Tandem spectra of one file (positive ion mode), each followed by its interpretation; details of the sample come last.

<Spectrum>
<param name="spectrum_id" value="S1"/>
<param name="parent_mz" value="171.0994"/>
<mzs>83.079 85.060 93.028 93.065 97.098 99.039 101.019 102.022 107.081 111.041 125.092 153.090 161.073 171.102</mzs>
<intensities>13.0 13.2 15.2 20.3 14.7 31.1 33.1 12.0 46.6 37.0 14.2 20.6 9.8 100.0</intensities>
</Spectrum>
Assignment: Ion formula C9H15O3+; adduct and structure open. This scan alone may not settle the call. Much of the strong signal is not assigned to this ion. Elutes at 3.4 min.

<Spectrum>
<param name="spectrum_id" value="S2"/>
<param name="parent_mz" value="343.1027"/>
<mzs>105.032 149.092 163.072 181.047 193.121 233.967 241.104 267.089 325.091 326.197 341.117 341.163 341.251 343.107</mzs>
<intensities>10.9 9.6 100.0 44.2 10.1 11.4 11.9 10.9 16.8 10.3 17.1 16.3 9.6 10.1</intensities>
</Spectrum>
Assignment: Ion formula C15H19O9+; adduct and structure open. This scan alone may not settle the call. Much of the strong signal is not assigned to this ion. Elutes at 2.9 min.

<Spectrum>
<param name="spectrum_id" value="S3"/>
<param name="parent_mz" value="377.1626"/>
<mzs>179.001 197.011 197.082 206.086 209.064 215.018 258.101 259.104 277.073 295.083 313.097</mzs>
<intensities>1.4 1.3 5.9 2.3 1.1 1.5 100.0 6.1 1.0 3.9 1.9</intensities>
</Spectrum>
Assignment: Tentative formulas, best first: C18H25N4O3S+ (score 0.15, explains 100%). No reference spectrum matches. Elutes at 3.4 min.

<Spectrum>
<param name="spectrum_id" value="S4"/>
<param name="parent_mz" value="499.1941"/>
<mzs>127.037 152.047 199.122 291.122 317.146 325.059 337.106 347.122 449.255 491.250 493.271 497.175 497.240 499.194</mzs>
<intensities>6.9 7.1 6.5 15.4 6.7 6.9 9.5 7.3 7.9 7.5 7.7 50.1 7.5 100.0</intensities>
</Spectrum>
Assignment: Ion formula C25H32NaO9+; adduct and structure open. Another ion of the same compound would help confirm this. Elutes at 2.8 min.

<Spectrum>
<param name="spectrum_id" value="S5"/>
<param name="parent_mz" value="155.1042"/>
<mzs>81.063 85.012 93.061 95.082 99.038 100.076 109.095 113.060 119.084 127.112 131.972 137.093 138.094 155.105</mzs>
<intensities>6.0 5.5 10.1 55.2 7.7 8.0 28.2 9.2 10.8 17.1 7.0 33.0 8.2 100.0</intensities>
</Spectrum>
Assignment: Losses from the precursor: H2O to 137.093, 2 H2O to 119.084, C2H4O2 to 95.082. No formula scored well. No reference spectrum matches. Elutes at 3.1 min.

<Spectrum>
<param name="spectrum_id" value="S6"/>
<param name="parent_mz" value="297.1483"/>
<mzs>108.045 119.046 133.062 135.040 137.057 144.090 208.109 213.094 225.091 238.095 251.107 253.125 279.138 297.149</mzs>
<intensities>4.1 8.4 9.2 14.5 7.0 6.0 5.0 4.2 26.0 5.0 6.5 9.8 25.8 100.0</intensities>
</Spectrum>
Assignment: Best ion formula, uncertain: C19H21O3+. This scan alone may not settle the call. Elutes at 3.1 min.

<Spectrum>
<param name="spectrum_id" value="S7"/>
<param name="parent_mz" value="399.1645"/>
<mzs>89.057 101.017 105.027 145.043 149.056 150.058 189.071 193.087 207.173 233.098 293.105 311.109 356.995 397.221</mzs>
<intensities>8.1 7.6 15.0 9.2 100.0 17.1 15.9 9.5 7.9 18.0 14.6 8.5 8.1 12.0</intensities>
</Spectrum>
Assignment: Ion formula C19H27O9+; adduct and structure open. This scan alone may not settle the call. Much of the strong signal is not assigned to this ion. Elutes at 3.3 min.

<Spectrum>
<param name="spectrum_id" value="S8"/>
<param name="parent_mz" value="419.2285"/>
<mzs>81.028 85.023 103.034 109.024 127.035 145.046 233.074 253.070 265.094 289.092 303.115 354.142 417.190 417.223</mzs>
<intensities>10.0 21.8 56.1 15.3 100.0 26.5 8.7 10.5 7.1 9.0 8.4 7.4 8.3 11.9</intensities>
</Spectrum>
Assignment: Best ion formula, uncertain: C20H35O9+. This scan alone may not settle the call. Much of the strong signal is not assigned to this ion. Elutes at 3.2 min.

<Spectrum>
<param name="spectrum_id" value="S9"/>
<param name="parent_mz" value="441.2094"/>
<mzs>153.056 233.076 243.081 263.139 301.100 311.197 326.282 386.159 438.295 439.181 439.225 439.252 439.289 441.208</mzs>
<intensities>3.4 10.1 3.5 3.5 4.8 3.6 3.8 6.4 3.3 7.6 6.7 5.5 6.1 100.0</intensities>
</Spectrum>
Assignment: Ion formula C20H34NaO9+; adduct and structure open. This scan alone may not settle the call. Elutes at 3.3 min.

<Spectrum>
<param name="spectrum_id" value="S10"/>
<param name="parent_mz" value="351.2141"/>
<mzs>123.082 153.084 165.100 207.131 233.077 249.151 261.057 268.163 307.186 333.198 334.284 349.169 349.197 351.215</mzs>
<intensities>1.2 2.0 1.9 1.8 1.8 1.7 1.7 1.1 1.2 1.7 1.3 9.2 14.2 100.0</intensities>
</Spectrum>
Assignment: Best ion formula, uncertain: C18H32NaO5+. This scan alone may not settle the call. Elutes at 3.2 min.

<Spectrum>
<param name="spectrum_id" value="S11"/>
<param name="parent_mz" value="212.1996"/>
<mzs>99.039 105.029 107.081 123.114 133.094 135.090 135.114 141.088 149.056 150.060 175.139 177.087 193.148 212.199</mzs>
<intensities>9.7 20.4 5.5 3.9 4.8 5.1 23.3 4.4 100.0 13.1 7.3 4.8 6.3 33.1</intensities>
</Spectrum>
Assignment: Best ion formula, uncertain: C13H26NO+. May be an in-source fragment. Much of the strong signal is not assigned to this ion. Elutes at 3.3 min.

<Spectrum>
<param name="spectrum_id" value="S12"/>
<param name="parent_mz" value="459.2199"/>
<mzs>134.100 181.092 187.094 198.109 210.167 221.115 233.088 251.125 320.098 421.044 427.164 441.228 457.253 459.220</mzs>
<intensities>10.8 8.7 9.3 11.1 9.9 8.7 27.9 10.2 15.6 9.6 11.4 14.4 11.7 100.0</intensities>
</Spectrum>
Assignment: Ion formula C20H36NaO10+; adduct and structure open. This scan alone may not settle the call. Elutes at 3.2 min.

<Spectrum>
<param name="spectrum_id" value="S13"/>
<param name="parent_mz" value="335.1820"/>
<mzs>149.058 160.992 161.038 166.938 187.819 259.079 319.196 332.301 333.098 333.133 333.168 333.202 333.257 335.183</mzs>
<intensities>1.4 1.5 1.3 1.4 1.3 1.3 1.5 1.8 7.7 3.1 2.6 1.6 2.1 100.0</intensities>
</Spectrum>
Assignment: Best ion formula, uncertain: C17H28NaO5+. Another ion of the same compound would help confirm this. Elutes at 3.2 min.

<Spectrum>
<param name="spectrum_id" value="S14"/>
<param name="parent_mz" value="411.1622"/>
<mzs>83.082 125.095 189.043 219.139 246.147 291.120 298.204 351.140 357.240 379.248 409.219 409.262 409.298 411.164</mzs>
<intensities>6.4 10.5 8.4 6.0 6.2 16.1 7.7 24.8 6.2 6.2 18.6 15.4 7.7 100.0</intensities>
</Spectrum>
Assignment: Best ion formula, uncertain: C18H28NaO9+. Elutes at 3.3 min.

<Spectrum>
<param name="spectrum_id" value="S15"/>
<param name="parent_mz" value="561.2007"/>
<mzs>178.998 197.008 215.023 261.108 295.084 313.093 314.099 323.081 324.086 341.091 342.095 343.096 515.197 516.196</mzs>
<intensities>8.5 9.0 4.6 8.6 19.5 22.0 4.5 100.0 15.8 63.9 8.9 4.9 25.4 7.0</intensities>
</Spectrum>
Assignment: Best ion formula, uncertain: C29H29F4N2O5+. This scan alone may not settle the call. Confidence 0.71. Elutes at 3.4 min.
Peak assignments: m/z 515.197 C28H27F4N2O3+; m/z 516.196 C28H29F3NO5+

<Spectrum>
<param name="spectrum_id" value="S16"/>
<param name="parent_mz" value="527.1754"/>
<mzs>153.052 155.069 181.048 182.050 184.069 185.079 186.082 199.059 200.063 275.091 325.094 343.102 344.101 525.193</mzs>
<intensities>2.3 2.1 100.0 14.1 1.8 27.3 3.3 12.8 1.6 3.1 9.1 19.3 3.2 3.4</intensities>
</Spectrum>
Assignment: [M+H]+ of C24H30O13; a weak lead is COc1cc(C(=O)OCC2OC(Oc3cc(OC)c(OC)c(OC)c3)C(O)C(O)C2O)cc(OC)c1O or something close to it. Confidence 0.53. Elutes at 2.9 min.
Peak assignments: m/z 181.048 C9H9O4+; m/z 185.079 C9H13O4+; m/z 199.059 C9H11O5+; m/z 325.094 C15H17O8+; m/z 343.102 C15H19O9+
Possible structures for C24H30O13 [M+H]+ (probability): COc1cc(C(=O)OCC2OC(Oc3cc(OC)c(OC)c(OC)c3)C(O)C(O)C2O)cc(OC)c1O: 0.12; COc1cc(OC)c(OC2OC(COC(=O)c3cc(OC)c(O)c(OC)c3)C(O)C(O)C2O)c(OC)c1 (in silico): 0.04; not listed: 0.84

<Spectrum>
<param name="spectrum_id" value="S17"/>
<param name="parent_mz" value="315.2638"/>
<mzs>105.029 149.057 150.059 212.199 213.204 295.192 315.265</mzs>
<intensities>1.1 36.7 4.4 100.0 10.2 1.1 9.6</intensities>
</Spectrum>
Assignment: Tentatively 2-[3-(decanoylamino)propyl-dimethylazaniumyl]acetate, CCCCCCCCCC(=O)NCCC[N+](C)(C)CC(=O)[O-] (C17H34N2O3, [M+H]+). Confidence 0.51. Elutes at 3.3 min.
Peak assignments: m/z 149.057 C9H9O2+; m/z 212.199 C13H26NO+; m/z 315.265 C17H35N2O3+ (precursor)
Possible structures for C17H34N2O3 [M+H]+ (probability): 2-[3-(decanoylamino)propyl-dimethylazaniumyl]acetate, CCCCCCCCCC(=O)NCCC[N+](C)(C)CC(=O)[O-]: 0.51; not listed: 0.49

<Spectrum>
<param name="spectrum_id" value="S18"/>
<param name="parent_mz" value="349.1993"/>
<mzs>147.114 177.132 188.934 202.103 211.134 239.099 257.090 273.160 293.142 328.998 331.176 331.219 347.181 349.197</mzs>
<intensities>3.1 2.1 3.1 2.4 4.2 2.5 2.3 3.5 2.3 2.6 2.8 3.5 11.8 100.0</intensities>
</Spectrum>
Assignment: Best ion formula, uncertain: C20H29O5+. This scan alone may not settle the call. Elutes at 3.1 min.

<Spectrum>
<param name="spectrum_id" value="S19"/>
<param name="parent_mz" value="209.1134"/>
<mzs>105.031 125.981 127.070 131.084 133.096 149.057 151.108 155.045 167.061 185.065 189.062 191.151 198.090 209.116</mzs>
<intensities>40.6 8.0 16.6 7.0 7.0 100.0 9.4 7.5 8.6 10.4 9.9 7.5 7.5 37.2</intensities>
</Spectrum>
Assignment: Best ion formula, uncertain: C10H18NaO3+. This scan alone may not settle the call. Confidence 0.87. Elutes at 3.1 min.
Peak assignments: m/z 105.031 C5H6NaO+; m/z 149.057 C7H10NaO2+; m/z 151.108 C8H16NaO+; m/z 209.116 C10H18NaO3+ (precursor)
Possible structures for C10H18O3 [M+Na]+ (probability): Cyclobutyrol, CCC(C(=O)O)C1(O)CCCCC1: 0.07; 2-propoxycyclohexane-1-carboxylic acid, CCCOC1CCCCC1C(=O)O: 0.03; not listed: 0.90

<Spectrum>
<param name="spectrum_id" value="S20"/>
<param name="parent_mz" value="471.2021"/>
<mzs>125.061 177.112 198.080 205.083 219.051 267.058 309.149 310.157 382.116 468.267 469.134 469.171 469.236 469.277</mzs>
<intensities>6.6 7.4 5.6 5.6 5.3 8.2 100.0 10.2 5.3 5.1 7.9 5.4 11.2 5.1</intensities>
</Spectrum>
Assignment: Best ion formula, uncertain: C26H31O8+. Confidence 0.53. Elutes at 3.2 min.
Peak assignments: m/z 177.112 C8H17O4+; m/z 309.149 C20H21O3+

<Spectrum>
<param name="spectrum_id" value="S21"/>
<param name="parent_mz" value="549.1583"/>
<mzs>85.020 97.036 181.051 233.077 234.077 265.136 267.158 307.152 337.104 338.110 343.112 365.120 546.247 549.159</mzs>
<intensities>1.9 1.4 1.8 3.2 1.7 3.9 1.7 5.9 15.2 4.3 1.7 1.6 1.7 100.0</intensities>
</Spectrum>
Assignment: Likely formula C24H30O13 ([M+Na]+, ion C24H30NaO13+). Another ion of the same compound would help confirm this. Confidence 0.72. Elutes at 2.9 min.
Peak assignments: m/z 233.077 C11H14NaO4+; m/z 337.104 C18H18NaO5+; m/z 343.112 C17H20NaO6+; m/z 549.159 C24H30NaO13+ (precursor)

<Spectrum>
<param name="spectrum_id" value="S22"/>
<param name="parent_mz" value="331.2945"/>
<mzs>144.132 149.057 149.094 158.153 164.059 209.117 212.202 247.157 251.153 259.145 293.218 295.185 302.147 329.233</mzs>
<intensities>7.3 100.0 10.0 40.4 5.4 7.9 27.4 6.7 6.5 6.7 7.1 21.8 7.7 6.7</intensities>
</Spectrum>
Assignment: Ion formula C18H39N2O3+; adduct and structure open. This scan alone may not settle the call. Much of the strong signal is not assigned to this ion. Elutes at 3.3 min.

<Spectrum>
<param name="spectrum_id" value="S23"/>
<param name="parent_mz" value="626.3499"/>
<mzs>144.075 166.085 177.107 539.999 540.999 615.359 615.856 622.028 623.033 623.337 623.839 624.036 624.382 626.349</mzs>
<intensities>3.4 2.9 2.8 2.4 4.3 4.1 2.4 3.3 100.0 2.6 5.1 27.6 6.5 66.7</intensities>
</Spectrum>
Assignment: Best ion formula, uncertain: C32H52NO11+. This scan alone may not settle the call. Much of the strong signal is not assigned to this ion. Elutes at 3.0 min.

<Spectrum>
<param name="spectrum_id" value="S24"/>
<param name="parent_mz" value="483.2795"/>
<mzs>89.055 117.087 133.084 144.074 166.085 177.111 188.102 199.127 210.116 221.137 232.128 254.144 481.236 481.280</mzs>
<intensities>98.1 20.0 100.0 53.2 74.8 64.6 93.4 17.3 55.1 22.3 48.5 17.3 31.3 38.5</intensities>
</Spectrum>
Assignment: Low-mass fragments fit 144.074 C5H10N3O2+. No formula scored well. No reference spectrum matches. Elutes at 2.9 min.

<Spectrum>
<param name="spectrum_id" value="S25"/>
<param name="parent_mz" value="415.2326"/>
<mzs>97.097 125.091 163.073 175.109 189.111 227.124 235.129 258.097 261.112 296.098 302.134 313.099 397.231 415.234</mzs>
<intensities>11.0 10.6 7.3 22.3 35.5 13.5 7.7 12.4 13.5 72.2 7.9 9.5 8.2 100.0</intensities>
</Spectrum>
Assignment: Ion formula C21H35O8+; adduct and structure open. This scan alone may not settle the call. Much of the strong signal is not assigned to this ion. Elutes at 3.4 min.

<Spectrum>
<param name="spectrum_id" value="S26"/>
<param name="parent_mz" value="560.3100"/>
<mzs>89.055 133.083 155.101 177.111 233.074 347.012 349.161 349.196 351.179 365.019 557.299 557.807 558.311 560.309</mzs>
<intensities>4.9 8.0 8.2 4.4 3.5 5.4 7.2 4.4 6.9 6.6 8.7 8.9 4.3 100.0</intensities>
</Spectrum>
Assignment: Best ion formula, uncertain: C27H46NO11+. This scan alone may not settle the call. Elutes at 3.0 min.

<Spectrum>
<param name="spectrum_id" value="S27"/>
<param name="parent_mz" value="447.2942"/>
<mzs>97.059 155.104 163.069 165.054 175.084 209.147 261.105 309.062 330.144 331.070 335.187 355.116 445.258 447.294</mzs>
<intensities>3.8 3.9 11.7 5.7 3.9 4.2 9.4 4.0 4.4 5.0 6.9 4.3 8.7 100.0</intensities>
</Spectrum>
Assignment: Best ion formula, uncertain: C21H44NaO8+. Another ion of the same compound would help confirm this. Elutes at 3.4 min.

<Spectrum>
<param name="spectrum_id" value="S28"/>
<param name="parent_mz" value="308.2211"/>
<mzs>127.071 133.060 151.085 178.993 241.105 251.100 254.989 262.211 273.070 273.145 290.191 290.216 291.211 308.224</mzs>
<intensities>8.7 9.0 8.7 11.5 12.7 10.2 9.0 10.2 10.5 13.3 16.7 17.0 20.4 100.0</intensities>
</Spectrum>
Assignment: Best ion formula, uncertain: C18H30NO3+. This scan alone may not settle the call. Elutes at 3.1 min.

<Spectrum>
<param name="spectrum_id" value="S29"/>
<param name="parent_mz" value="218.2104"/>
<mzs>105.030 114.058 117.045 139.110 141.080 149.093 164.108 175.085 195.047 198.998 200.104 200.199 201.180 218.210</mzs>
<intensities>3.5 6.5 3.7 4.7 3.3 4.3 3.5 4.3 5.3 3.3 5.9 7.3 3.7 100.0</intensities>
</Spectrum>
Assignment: Best ion formula, uncertain: C12H28NO2+. This scan alone may not settle the call. Elutes at 2.9 min.

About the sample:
Organism or sample type: Homo sapiens
MS platform: maXis
Clinical group: healthy
Material: skin
Title: DrugMetabolism
Accession: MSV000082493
